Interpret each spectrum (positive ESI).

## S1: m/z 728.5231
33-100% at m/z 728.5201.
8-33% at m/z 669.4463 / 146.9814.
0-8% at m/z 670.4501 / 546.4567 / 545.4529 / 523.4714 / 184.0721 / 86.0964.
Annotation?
Ion C38H76NNaO8P+, likely [M+Na]+ of C38H76NO8P; structure open. Likely class: Glycerophospholipids. Estimated probability 0.74.
Annotated peaks: m/z 86.0964 C5H12N+ | m/z 146.9814 C2H5NaO4P+ | m/z 523.4714 C33H63O4+ | m/z 669.4463 C35H67NaO8P+ (loss of C3H9N) | m/z 728.5201 precursor

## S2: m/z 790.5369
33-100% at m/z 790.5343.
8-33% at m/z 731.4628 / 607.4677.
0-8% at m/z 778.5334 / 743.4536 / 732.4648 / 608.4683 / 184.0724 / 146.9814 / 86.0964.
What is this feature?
Ion C43H78NNaO8P+, likely [M+Na]+ of C43H78NO8P; structure open. Likely class: Glycerophospholipids. Estimated probability 0.83.
Annotated peaks: m/z 86.0964 C5H12N+ | m/z 146.9814 C2H5NaO4P+ | m/z 731.4628 C40H69NaO8P+ (loss of C3H9N) | m/z 790.5343 precursor

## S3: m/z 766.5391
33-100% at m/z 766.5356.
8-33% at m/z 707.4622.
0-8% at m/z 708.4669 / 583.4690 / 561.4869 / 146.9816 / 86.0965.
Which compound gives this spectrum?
Losses from the precursor: C3H9N to 707.4622. Fragments with one fitting formula: 86.0965 C5H12N+.

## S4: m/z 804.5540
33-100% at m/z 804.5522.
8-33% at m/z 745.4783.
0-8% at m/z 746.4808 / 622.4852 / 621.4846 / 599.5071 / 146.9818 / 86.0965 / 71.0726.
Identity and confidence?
Ion C44H80NNaO8P+, likely [M+Na]+ of C44H80NO8P; structure open. Estimated probability 0.71.
Annotated peaks: m/z 86.0965 C5H12N+ | m/z 146.9818 C2H5NaO4P+ | m/z 745.4783 C41H71NaO8P+ (loss of C3H9N) | m/z 804.5522 precursor

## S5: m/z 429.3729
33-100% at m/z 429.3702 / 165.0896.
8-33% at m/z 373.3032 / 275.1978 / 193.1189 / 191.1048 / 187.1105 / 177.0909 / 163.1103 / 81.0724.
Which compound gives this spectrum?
Composition C29H49O2+; not identified further.

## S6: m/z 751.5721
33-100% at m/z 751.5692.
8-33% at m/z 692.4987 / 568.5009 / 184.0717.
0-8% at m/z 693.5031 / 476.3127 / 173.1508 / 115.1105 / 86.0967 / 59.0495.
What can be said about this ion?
Likely the lipid SM 36:2;O2 (C41H81N2O6P, [M+Na]+). Estimated probability 0.74.
Annotated peaks: m/z 59.0495 C3H7O+ | m/z 86.0967 C5H12N+ | m/z 115.1105 C7H15O+ | m/z 476.3127 C24H47NO6P+ | m/z 692.4987 C38H72NNaO6P+ (loss of C3H9N) | m/z 751.5692 precursor

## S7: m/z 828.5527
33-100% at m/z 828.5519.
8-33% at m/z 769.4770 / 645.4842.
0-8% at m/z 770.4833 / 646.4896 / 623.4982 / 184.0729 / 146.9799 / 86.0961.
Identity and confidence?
Tentative composition C46H80NNaO8P+. Estimated probability 0.63.
Annotated peaks: m/z 86.0961 C5H12N+ | m/z 769.4770 C43H71NaO8P+ (loss of C3H9N) | m/z 828.5519 precursor

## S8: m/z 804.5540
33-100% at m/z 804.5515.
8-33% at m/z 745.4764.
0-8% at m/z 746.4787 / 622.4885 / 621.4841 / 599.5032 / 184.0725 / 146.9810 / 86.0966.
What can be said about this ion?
Ion C44H80NNaO8P+, likely [M+Na]+ of C44H80NO8P; structure open. Likely class: Glycerophospholipids. Estimated probability 0.72.
Annotated peaks: m/z 86.0966 C5H12N+ | m/z 146.9810 C2H5NaO4P+ | m/z 599.5032 C39H67O4+ | m/z 745.4764 C41H71NaO8P+ (loss of C3H9N) | m/z 804.5515 precursor

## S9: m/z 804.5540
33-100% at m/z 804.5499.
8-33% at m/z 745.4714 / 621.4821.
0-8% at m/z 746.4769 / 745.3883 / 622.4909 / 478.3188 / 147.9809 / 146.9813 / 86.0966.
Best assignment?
Composition C44H80NNaO8P+; not identified further. Estimated probability 0.99.
Annotated peaks: m/z 86.0966 C5H12N+ | m/z 146.9813 C2H5NaO4P+ | m/z 622.4909 C35H70NNaO4P+ | m/z 804.5499 precursor

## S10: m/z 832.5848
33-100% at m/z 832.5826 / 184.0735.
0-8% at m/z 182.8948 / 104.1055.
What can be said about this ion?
Ion C48H83NO8P+, likely [M+H]+ of C48H82NO8P; structure open. Likely class: Glycerophospholipids. Estimated probability 0.89.
Annotated peaks: m/z 184.0735 C5H15NO4P+ | m/z 832.5826 precursor

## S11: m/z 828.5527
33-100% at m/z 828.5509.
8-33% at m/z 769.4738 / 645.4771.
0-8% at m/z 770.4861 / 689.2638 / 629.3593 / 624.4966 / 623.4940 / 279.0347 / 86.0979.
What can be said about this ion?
Ion C46H80NNaO8P+, likely [M+Na]+ of C46H80NO8P; structure open. Estimated probability 0.86.
Annotated peaks: m/z 769.4738 C43H71NaO8P+ (loss of C3H9N) | m/z 828.5509 precursor

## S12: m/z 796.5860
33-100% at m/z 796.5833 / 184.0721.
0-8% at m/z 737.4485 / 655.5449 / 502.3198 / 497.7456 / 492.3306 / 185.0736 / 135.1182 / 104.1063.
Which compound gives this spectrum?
Tentative composition C45H83NO8P+. Likely class: Glycerophospholipids. Estimated probability 0.88.
Annotated peaks: m/z 184.0721 C5H15NO4P+ | m/z 796.5833 precursor

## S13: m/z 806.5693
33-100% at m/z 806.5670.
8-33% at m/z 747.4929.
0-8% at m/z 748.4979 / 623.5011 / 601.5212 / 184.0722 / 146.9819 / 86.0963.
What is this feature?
Likely the lipid PC 36:3 (C44H82NO8P, [M+Na]+). Estimated probability 0.84.
Annotated peaks: m/z 86.0963 C5H12N+ | m/z 146.9819 C2H5NaO4P+ | m/z 747.4929 C41H73NaO8P+ (loss of C3H9N) | m/z 806.5670 precursor

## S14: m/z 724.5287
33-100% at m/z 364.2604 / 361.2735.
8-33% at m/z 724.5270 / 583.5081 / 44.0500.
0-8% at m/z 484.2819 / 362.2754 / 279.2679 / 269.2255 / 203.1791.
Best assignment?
Tentatively the lipid PE O-36:5 (C41H74NO7P, [M+H]+). Estimated probability 0.58.
Annotated peaks: m/z 44.0500 C2H6N+ | m/z 361.2735 C23H37O3+ | m/z 364.2604 C18H39NO4P+ | m/z 484.2819 C25H43NO6P+ | m/z 583.5081 C39H67O3+ | m/z 724.5270 precursor

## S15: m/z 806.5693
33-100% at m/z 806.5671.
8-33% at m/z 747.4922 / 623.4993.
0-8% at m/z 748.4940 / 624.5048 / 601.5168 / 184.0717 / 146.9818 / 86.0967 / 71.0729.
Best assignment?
Likely the lipid PC 36:3 (C44H82NO8P, [M+Na]+). Estimated probability 0.84.
Annotated peaks: m/z 86.0967 C5H12N+ | m/z 146.9818 C2H5NaO4P+ | m/z 747.4922 C41H73NaO8P+ (loss of C3H9N) | m/z 806.5671 precursor

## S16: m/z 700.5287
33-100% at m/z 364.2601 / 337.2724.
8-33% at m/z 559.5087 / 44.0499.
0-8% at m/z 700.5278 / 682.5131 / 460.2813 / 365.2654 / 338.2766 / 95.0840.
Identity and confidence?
Tentatively the lipid PE O-34:3 (C39H74NO7P, [M+H]+). Estimated probability 0.57.
Annotated peaks: m/z 44.0499 C2H6N+ | m/z 337.2724 C21H37O3+ | m/z 364.2601 C18H39NO4P+ | m/z 460.2813 C23H43NO6P+ | m/z 559.5087 C37H67O3+ | m/z 700.5278 precursor

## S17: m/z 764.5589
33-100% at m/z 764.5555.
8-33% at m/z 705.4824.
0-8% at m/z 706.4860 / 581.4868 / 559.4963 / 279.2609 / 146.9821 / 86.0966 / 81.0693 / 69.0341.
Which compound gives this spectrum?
Tentative composition C42H80NNaO7P+. Likely class: Glycerophospholipids. Estimated probability 0.57.
Annotated peaks: m/z 81.0693 C6H9+ | m/z 86.0966 C5H12N+ | m/z 146.9821 C2H5NaO4P+ | m/z 705.4824 C39H71NaO7P+ (loss of C3H9N) | m/z 764.5555 precursor

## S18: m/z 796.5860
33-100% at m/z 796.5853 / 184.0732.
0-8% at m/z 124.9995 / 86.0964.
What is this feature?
Ion C45H83NO8P+, likely [M+H]+ of C45H82NO8P; structure open. Likely class: Glycerophospholipids. Estimated probability 0.92.
Annotated peaks: m/z 184.0732 C5H15NO4P+ | m/z 796.5853 precursor

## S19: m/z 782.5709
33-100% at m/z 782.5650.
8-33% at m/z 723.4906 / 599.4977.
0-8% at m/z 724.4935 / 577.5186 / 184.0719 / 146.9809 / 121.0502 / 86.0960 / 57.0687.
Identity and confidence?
Likely the lipid PC 34:1 (C42H82NO8P, [M+Na]+). Estimated probability 0.78.
Annotated peaks: m/z 86.0960 C5H12N+ | m/z 121.0502 C4H9O4+ | m/z 146.9809 C2H5NaO4P+ | m/z 577.5186 C37H69O4+ | m/z 599.4977 C37H68NaO4+ | m/z 723.4906 C39H73NaO8P+ (loss of C3H9N) | m/z 782.5650 precursor

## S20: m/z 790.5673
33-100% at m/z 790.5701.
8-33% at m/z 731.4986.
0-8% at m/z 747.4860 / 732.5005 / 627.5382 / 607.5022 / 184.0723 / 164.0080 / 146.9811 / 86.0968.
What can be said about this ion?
Tentative composition C44H82NNaO7P+. Likely class: Glycerophospholipids. Estimated probability 0.63.
Annotated peaks: m/z 86.0968 C5H12N+ | m/z 146.9811 C2H5NaO4P+ | m/z 164.0080 C2H8NNaO4P+ | m/z 731.4986 C41H73NaO7P+ (loss of C3H9N) | m/z 790.5701 precursor

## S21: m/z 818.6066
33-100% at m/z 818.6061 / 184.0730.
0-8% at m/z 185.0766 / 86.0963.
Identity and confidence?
Ion C48H85NO7P+, likely [M+H]+ of C48H84NO7P; structure open. Likely class: Glycerophospholipids. Estimated probability 0.89.
Annotated peaks: m/z 184.0730 C5H15NO4P+ | m/z 818.6061 precursor

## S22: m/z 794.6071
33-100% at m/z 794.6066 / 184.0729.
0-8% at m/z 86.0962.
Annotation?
Ion C46H85NO7P+, likely [M+H]+ of C46H84NO7P; structure open. Estimated probability 0.79.
Annotated peaks: m/z 184.0729 C5H15NO4P+ | m/z 794.6066 precursor

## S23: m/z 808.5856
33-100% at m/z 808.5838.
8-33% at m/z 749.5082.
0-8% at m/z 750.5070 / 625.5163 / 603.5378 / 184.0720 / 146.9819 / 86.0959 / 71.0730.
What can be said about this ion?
Composition C44H84NNaO8P+; not identified further. Likely class: Glycerophospholipids. Estimated probability 0.95.
Annotated peaks: m/z 86.0959 C5H12N+ | m/z 146.9819 C2H5NaO4P+ | m/z 603.5378 C42H69NO+• | m/z 749.5082 C41H75NaO8P+ (loss of C3H9N) | m/z 808.5838 precursor

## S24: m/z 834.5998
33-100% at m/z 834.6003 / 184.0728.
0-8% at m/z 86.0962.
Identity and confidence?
Ion C48H85NO8P+, likely [M+H]+ of C48H84NO8P; structure open. Likely class: Glycerophospholipids. Estimated probability 0.87.
Annotated peaks: m/z 184.0728 C5H15NO4P+ | m/z 834.6003 precursor

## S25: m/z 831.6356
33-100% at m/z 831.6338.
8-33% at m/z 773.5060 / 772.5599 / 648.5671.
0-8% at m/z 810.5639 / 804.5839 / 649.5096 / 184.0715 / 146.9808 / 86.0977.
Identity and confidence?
Likely the lipid SM 42:4;O2 (C47H89N2O6P, [M+Na]+). Estimated probability 0.90.
Annotated peaks: m/z 146.9808 C2H5NaO4P+ | m/z 772.5599 C44H80NNaO6P+ (loss of C3H9N) | m/z 831.6338 precursor

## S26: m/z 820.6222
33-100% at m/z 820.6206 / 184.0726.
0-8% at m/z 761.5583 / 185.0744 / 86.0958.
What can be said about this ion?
Ion C48H87NO7P+, likely [M+H]+ of C48H86NO7P; structure open. Likely class: Glycerophospholipids. Estimated probability 0.85.
Annotated peaks: m/z 184.0726 C5H15NO4P+ | m/z 820.6206 precursor

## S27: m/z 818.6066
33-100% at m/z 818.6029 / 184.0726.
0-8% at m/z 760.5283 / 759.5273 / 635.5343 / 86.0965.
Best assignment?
Ion C48H85NO7P+, likely [M+H]+ of C48H84NO7P; structure open. Likely class: Glycerophospholipids. Estimated probability 0.90.
Annotated peaks: m/z 86.0965 C5H12N+ | m/z 184.0726 C5H15NO4P+ | m/z 759.5273 C45H76O7P+ (loss of C3H9N) | m/z 818.6029 precursor

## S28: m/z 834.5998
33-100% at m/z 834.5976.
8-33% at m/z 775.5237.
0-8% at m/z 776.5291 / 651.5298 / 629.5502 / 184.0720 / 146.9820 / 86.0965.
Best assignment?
Tentative composition C46H86NNaO8P+. Likely class: Glycerophospholipids. Estimated probability 0.59.
Annotated peaks: m/z 86.0965 C5H12N+ | m/z 146.9820 C2H5NaO4P+ | m/z 629.5502 C41H73O4+ | m/z 775.5237 C43H77NaO8P+ (loss of C3H9N) | m/z 834.5976 precursor

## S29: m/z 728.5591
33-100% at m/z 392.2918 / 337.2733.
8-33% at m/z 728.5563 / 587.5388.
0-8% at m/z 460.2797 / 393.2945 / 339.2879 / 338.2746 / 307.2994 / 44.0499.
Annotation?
Tentatively the lipid PE O-36:3 (C41H78NO7P, [M+H]+). Estimated probability 0.51.
Annotated peaks: m/z 44.0499 C2H6N+ | m/z 307.2994 C21H39O+ | m/z 337.2733 C21H37O3+ | m/z 392.2918 C20H43NO4P+ | m/z 460.2797 C23H43NO6P+ | m/z 587.5388 C39H71O3+ | m/z 728.5563 precursor

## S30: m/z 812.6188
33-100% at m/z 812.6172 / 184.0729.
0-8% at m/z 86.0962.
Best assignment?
Ion C46H87NO8P+, likely [M+H]+ of C46H86NO8P; structure open. Likely class: Glycerophospholipids. Estimated probability 0.89.
Annotated peaks: m/z 184.0729 C5H15NO4P+ | m/z 812.6172 precursor

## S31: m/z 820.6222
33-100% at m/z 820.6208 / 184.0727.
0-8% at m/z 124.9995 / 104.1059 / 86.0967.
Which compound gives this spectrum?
Ion C48H87NO7P+, likely [M+H]+ of C48H86NO7P; structure open. Likely class: Glycerophospholipids. Estimated probability 0.85.
Annotated peaks: m/z 184.0727 C5H15NO4P+ | m/z 820.6208 precursor

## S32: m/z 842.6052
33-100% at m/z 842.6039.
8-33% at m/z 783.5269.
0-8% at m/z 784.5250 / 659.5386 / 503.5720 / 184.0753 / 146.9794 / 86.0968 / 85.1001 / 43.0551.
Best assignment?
Ion C48H86NNaO7P+, likely [M+Na]+ of C48H86NO7P; structure open. Likely class: Glycerophospholipids. Estimated probability 0.85.
Annotated peaks: m/z 43.0551 C3H7+ | m/z 85.1001 C6H13+ | m/z 86.0968 C5H12N+ | m/z 184.0753 C12H10NO+ | m/z 783.5269 C45H77NaO7P+ (loss of C3H9N) | m/z 784.5250 C44H76NNaO7P+ (loss of C4H10) | m/z 842.6039 precursor

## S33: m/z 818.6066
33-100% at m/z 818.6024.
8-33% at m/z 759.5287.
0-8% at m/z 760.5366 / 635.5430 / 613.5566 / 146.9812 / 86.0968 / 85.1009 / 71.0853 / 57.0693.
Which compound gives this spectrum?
Fragments with one fitting formula: 86.0968 C5H12N+, 85.1009 C6H13+, 71.0853 C5H11+, 57.0693 C4H9+.

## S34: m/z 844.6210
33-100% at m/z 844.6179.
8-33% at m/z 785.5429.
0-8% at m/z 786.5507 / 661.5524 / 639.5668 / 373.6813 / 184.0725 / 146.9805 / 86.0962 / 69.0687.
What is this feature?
Ion C48H88NNaO7P+, likely [M+Na]+ of C48H88NO7P; structure open. Estimated probability 0.78.
Annotated peaks: m/z 86.0962 C5H12N+ | m/z 146.9805 C2H5NaO4P+ | m/z 785.5429 C45H79NaO7P+ (loss of C3H9N) | m/z 786.5507 C45H80NaO7P+• | m/z 844.6179 precursor

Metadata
Source: Homo sapiens
MS platform: 6545 Q-TOF LC/MS
Data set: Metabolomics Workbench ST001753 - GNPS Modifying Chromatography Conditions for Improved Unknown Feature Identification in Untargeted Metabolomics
